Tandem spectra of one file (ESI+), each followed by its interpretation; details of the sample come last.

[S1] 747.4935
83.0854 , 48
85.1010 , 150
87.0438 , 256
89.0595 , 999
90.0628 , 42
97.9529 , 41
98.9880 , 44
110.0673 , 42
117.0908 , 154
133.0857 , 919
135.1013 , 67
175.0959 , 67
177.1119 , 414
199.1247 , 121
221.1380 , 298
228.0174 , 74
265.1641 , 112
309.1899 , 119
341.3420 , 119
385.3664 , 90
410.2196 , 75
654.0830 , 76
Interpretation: Fragments with one fitting formula: 135.1013 C6H15O3+, 117.0908 C6H13O2+, 89.0595 C4H9O2+, 87.0438 C4H7O2+, 85.1010 C6H13+. Ranked ion formulas (unconfirmed): C38H72N2O10P+ (91% of fragment height). tR 828 s. Collision energy 35.

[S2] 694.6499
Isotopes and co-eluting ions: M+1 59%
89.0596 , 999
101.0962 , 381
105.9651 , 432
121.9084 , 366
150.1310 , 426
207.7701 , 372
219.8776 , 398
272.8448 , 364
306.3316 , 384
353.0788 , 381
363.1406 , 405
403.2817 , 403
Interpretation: Best ion formula, uncertain: C47H84NO2+. tR 779 s. Collision energy 35.

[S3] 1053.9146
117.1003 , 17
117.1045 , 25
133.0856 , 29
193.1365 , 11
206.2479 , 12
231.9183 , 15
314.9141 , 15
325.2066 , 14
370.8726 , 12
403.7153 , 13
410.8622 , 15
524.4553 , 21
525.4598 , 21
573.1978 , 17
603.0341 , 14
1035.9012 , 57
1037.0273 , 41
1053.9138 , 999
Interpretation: Neutral losses: H2O to 1035.9012. The spectrum may be mixed. tR 816 s. Collision energy 35.

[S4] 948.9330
95.0855 , 117 C7H11+
97.1010 , 69 C7H13+
100.9400 , 75
105.0601 , 83
107.1320 , 76
109.1011 , 127 C8H13+
117.0909 , 120 C6H13O2+
133.0858 , 667
154.8235 , 108
177.1120 , 243
208.0662 , 110
341.3423 , 293 C22H45O2+
657.1815 , 142
849.8810 , 142 C60H113O+
877.8734 , 999 C61H113O2+
885.3989 , 139
895.8842 , 764 C61H115O3+
931.6938 , 422
Interpretation: Best ion formula, uncertain: C61H122NO5+. The spectrum may be mixed. tR 792 s. Collision energy 35.

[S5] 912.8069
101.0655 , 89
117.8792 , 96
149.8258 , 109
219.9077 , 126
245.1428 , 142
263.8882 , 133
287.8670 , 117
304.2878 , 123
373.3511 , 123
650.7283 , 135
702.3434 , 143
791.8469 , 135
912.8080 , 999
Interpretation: Best ion formula, uncertain: C59H107O6+. What was isolated is the M+1 isotope of that ion. tR 837 s. Collision energy 35.

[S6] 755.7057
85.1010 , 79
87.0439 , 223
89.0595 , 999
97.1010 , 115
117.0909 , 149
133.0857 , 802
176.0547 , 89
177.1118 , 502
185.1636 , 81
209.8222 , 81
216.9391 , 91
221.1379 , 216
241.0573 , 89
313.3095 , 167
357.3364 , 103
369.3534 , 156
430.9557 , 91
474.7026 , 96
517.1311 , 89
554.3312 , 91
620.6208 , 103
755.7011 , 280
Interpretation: Fragments with one fitting formula: 117.0909 C6H13O2+, 97.1010 C7H13+, 89.0595 C4H9O2+, 87.0439 C4H7O2+, 85.1010 C6H13+. The spectrum may be mixed. tR 863 s. Collision energy 35.

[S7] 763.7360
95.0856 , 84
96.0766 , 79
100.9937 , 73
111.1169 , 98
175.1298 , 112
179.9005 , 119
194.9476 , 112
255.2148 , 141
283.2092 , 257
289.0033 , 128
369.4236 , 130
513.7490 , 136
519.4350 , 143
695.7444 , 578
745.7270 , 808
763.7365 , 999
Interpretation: Fragments with one fitting formula: 111.1169 C8H15+, 95.0856 C7H11+. tR 766 s. Collision energy 35.

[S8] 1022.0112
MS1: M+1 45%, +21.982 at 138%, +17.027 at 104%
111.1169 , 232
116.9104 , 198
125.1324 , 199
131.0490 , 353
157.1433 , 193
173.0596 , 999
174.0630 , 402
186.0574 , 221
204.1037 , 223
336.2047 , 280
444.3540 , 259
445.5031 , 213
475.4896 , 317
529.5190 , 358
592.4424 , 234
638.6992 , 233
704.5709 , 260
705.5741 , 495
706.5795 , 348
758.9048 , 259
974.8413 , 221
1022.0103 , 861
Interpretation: Fragments with one fitting formula: 125.1324 C9H17+, 111.1169 C8H15+. tR 803 s. Collision energy 35.

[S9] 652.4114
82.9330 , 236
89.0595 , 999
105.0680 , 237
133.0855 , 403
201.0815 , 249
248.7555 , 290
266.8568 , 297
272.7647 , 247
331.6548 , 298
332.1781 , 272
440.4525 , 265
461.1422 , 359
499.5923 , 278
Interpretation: [M+NH4]+ of C28H58O15, probably HO-PEG14-OH, OCCOCCOCCOCCOCCOCCOCCOCCOCCOCCOCCOCCOCCOCCO. Much of the strong signal is not assigned to this ion. tR 847 s. Collision energy 35.

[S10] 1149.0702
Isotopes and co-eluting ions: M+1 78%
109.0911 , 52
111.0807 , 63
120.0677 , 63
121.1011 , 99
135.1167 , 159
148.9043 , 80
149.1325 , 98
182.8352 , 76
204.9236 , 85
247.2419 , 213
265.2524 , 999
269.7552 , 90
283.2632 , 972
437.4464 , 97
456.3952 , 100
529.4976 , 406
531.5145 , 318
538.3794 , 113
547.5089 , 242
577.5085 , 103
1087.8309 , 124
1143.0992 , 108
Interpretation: Fragments with one fitting formula: 149.1325 C11H17+, 135.1167 C10H15+, 121.1011 C9H13+, 111.0807 C7H11O+. tR 799 s. Collision energy 35.

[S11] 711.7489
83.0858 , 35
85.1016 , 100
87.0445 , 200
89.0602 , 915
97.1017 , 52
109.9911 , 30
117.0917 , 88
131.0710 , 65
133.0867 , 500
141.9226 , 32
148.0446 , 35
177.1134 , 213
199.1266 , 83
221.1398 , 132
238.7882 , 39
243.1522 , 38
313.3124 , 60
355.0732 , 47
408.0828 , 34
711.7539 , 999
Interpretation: Fragments with one fitting formula: 97.1017 C7H13+, 89.0602 C4H9O2+, 87.0445 C4H7O2+, 85.1016 C6H13+. The spectrum may be mixed. tR 876 s. Collision energy 35.

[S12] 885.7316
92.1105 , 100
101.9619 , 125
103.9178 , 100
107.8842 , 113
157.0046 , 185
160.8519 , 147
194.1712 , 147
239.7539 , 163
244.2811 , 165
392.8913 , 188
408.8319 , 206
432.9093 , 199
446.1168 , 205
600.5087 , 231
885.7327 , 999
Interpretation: Best ion formula, uncertain: C54H102KO6+. This ion alone may not settle the call. tR 789 s. Collision energy 35.

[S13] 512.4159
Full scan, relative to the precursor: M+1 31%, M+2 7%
70.0508 , 78
71.0855 , 175 C5H11+
73.0283 , 165 C3H5O2+
85.1011 , 143 C6H13+
87.0439 , 90 C4H7O2+
89.0595 , 999 C4H9O2+
90.0630 , 144
124.0808 , 83
133.0858 , 729
134.0891 , 100
173.1348 , 84
177.1116 , 216 C8H17O4+
204.9699 , 109
221.1377 , 109 C10H21O5+
223.9662 , 102
263.2614 , 93
329.2082 , 146
375.8441 , 98
Interpretation: [M+NH4]+ of C26H54O8; a weak lead is Dodecylheptaglycol, CCCCCCCCCCCCOCCOCCOCCOCCOCCOCCOCCO or something close to it. Confidence 0.51. tR 839 s. Collision energy 35.
Possible structures for C26H54O8 [M+NH4]+ (probability): Dodecylheptaglycol, CCCCCCCCCCCCOCCOCCOCCOCCOCCOCCOCCO, p=0.36; not listed, p=0.64

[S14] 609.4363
76.1043 , 463
80.9475 , 398
89.0595 , 999
105.0698 , 435 C8H9+
133.0856 , 766
138.0573 , 508
219.0802 , 446 C16H11O+
251.2306 , 455
285.1684 , 451 C15H25O5+
364.2149 , 506
494.9780 , 429
Interpretation: Best ion formula, uncertain: C35H61O8+. Confidence 0.53. tR 873 s. Collision energy 35.

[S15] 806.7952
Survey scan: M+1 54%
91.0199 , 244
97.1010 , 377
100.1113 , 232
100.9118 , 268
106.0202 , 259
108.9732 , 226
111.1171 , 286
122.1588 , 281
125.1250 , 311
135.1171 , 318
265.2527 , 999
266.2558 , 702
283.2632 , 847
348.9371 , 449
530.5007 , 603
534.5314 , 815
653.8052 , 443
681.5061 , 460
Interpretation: Fragments with one fitting formula: 135.1171 C10H15+, 111.1171 C8H15+, 100.1113 C6H14N+, 97.1010 C7H13+. tR 805 s. Collision energy 35.

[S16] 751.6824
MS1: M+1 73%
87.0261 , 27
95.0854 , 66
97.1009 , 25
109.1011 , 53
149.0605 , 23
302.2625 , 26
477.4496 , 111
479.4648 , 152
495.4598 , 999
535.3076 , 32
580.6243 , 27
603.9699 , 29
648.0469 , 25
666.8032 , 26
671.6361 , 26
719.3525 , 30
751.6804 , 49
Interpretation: Fragments with one fitting formula: 109.1011 C8H13+, 95.0854 C7H11+. tR 821 s. Collision energy 35.

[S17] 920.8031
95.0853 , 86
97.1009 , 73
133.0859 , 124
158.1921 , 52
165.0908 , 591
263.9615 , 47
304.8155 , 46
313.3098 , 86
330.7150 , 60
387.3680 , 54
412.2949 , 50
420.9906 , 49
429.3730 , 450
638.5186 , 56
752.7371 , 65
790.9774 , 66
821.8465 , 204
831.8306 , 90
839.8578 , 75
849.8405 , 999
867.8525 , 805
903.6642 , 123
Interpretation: Fragments with one fitting formula: 97.1009 C7H13+, 95.0853 C7H11+. tR 766 s. Collision energy 35.

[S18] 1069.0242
108.0700 , 110
121.1012 , 110 C9H13+
130.0605 , 112
232.7763 , 145
292.2997 , 999 C20H38N+
306.3148 , 147 C21H40N+
320.3116 , 163
320.3313 , 606 C22H42N+
354.9626 , 175
361.8611 , 153
986.2966 , 171
1033.0004 , 418 C70H130NO3+
1051.0127 , 796 C70H132NO4+
Interpretation: Best ion formula, uncertain: C70H134NO5+. Confidence 0.72. tR 818 s. Collision energy 35.

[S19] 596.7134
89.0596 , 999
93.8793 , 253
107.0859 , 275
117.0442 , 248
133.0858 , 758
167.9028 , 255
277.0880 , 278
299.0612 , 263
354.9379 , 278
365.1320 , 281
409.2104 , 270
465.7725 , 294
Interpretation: Fragments with one fitting formula: 117.0442 C7H5N2+, 107.0859 C8H11+, 89.0596 C4H9O2+. tR 828 s. Collision energy 35.

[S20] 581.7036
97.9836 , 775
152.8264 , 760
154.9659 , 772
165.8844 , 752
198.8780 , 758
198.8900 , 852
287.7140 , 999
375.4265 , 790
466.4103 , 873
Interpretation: Likely inorganic or metal-containing ion. Confidence 0.65. tR 839 s. Collision energy 35.

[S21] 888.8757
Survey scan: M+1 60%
123.1173 , 21
236.2374 , 78 C16H30N+
250.2528 , 27
253.7246 , 23
262.8730 , 34
264.2686 , 999 C18H34N+
282.2787 , 43 C18H36NO+
292.2988 , 37
392.3900 , 50
545.2661 , 29
586.5911 , 48 C40H76NO+
589.5195 , 194
603.5337 , 100
614.6229 , 239 C42H80NO+
632.6362 , 39
870.8633 , 387 C58H112NO3+
Interpretation: C58H114NO4+; most likely C58H113NO4 as [M+H]+. No structure assigned. Likely class: Fatty Acyls. Confidence 0.90. tR 792 s. Collision energy 35.
Possible structures for C58H113NO4 [M+H]+ (probability): CCCCCCCCCCCCCC=CC(O)C(COC(=O)CCCCCCCCCCCCCCC)NC(=O)CCCCCCCCCCCCCCCCCCCCCCC (in silico), p=0.20; not listed, p=0.80

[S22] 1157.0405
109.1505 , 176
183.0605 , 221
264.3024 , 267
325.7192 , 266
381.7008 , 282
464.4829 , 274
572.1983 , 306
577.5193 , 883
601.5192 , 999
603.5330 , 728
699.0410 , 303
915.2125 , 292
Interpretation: Best ion formula, uncertain: C73H138NO8+. Much of the strong signal is not assigned to this ion. tR 852 s. Collision energy 35.

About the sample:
Source: Homo sapiens
Instrument: Obitrap ID-X Tribrid
Sample: decomposition stage: Skeletonised; time: 834 days post-mortem; material: tibial bone; method: reversed-phase C18, positive ESI, lipidomics; clinical group: deceased body donor
Data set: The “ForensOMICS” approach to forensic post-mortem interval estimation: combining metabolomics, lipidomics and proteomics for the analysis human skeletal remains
